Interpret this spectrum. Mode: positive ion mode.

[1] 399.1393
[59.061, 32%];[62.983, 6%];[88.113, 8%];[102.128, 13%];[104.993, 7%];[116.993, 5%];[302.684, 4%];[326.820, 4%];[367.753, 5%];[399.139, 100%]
Low-mass fragments fit 102.128 C6H16N+, 88.113 C5H14N+, 59.061 C2H7N2+. Candidate ion formulas, none certain: C17H23N2O9+, score 0.12. Retention 1.9 min.

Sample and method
Sample origin: Homo sapiens
Instrument: Q-Exactive
Preparation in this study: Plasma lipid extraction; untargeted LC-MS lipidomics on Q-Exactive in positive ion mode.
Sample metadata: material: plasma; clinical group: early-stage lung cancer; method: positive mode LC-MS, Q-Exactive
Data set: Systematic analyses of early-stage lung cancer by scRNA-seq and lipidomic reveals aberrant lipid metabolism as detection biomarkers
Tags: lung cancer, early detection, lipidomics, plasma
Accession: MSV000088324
